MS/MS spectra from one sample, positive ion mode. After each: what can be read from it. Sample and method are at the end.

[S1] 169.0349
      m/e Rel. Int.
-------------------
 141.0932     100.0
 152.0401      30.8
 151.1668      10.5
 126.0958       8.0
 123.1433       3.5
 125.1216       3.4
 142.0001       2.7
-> Tentative composition C5H5N4O3+. This scan alone may not settle the call. Much of the strong signal is not assigned to this ion. Elutes at 3.8 min.

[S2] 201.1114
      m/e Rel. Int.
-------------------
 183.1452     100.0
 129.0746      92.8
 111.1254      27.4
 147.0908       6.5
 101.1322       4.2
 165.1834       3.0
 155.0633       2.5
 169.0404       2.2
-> Tentative composition C10H17O4+. This scan alone may not settle the call. Much of the strong signal is not assigned to this ion. Elutes at 6.2 min.

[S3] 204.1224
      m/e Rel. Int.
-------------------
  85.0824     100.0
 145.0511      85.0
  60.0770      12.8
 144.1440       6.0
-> The ion is C9H18NO4+. This scan alone may not settle the call. Much of the strong signal is not assigned to this ion. Elutes at 2.4 min.

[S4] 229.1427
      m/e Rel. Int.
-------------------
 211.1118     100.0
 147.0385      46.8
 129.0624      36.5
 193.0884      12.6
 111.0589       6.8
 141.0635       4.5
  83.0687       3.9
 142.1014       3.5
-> Tentative composition C12H21O4+. This scan alone may not settle the call. Much of the strong signal is not assigned to this ion. Elutes at 7.4 min.

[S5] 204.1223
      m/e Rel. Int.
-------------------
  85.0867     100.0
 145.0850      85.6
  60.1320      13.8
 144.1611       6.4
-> The ion is C9H18NO4+. This scan alone may not settle the call. Elutes at 2.4 min.

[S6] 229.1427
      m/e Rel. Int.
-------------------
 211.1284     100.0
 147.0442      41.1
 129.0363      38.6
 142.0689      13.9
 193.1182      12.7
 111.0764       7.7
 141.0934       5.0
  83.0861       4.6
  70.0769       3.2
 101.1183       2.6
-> Tentative composition C12H21O4+. This scan alone may not settle the call. Elutes at 5.7 min.

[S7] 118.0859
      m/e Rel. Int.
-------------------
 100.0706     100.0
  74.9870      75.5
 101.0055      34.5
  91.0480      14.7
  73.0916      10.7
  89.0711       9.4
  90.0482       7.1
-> Tentative composition C5H12NO2+. Much of the strong signal is not assigned to this ion. Elutes at 7.0 min.

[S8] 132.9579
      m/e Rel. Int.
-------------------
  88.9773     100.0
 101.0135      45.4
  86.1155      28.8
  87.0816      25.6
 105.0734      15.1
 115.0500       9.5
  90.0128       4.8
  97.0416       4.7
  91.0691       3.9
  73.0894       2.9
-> Likely inorganic or metal-containing ion. This scan alone may not settle the call. Confidence 0.66. Elutes at 7.8 min.

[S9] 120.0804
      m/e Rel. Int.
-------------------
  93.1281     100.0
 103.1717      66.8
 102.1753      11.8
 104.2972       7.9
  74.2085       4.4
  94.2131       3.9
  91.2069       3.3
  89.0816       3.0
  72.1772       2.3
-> Tentative composition C8H10N+. This scan alone may not settle the call. Much of the strong signal is not assigned to this ion. Elutes at 7.9 min.

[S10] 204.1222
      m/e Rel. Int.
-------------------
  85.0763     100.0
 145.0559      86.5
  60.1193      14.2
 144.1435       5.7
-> The ion is C9H18NO4+. This scan alone may not settle the call. Much of the strong signal is not assigned to this ion. Elutes at 2.3 min.

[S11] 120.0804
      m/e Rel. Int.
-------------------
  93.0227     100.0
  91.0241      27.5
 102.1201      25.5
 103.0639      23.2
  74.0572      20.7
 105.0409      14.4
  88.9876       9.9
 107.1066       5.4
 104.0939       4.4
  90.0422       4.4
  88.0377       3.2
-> Tentative composition C8H10N+. This scan alone may not settle the call. Much of the strong signal is not assigned to this ion. Elutes at 8.4 min.

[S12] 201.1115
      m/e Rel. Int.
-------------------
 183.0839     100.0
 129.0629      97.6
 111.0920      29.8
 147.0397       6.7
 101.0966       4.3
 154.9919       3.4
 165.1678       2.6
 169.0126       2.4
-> Tentative composition C10H17O4+. This scan alone may not settle the call. Much of the strong signal is not assigned to this ion. Elutes at 7.4 min.

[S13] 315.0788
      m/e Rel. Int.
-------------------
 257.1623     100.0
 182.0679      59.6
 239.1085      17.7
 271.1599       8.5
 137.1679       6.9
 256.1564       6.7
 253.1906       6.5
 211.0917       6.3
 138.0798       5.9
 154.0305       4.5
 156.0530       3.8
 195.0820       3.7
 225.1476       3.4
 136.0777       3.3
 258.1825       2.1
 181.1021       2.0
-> Tentative composition C10H16N2NaO8+. This scan alone may not settle the call. Much of the strong signal is not assigned to this ion. Elutes at 4.5 min.

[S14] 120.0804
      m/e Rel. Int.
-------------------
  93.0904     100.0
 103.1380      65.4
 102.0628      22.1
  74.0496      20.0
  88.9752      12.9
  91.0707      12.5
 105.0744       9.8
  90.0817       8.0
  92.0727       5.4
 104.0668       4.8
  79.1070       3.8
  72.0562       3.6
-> Tentative composition C8H10N+. This scan alone may not settle the call. Much of the strong signal is not assigned to this ion. Elutes at 7.8 min.

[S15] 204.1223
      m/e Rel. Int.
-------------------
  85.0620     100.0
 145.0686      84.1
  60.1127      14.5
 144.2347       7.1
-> The ion is C9H18NO4+. This scan alone may not settle the call. Much of the strong signal is not assigned to this ion. Elutes at 2.3 min.

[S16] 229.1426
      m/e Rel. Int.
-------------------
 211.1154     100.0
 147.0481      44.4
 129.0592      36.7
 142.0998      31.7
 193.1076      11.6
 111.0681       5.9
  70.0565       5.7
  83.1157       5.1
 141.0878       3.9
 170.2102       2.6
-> Tentative composition C12H21O4+. This scan alone may not settle the call. Much of the strong signal is not assigned to this ion. Elutes at 4.7 min.

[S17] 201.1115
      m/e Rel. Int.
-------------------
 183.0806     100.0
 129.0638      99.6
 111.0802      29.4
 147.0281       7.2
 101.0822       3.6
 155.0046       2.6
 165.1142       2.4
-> Tentative composition C10H17O4+. This scan alone may not settle the call. Much of the strong signal is not assigned to this ion. Elutes at 5.1 min.

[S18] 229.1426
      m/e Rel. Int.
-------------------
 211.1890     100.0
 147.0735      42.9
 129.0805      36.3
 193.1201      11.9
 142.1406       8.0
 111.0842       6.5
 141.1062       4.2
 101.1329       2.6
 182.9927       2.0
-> The ion is C12H21O4+. This scan alone may not settle the call. Much of the strong signal is not assigned to this ion. Elutes at 6.2 min.

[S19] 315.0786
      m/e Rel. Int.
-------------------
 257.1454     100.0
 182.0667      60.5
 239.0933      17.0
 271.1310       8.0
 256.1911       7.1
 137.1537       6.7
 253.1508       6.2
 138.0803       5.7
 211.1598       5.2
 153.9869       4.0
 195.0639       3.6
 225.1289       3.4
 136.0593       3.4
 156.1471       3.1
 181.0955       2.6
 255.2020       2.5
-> The ion is C10H16N2NaO8+. This scan alone may not settle the call. Much of the strong signal is not assigned to this ion. Elutes at 3.2 min.

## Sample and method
Organism: Homo sapiens
Instrument: LTQ Orbitrap Velos (Thermo Scientific)
Preparation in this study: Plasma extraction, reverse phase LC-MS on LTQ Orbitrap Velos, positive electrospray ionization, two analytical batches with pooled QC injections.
Material: maternal plasma
Data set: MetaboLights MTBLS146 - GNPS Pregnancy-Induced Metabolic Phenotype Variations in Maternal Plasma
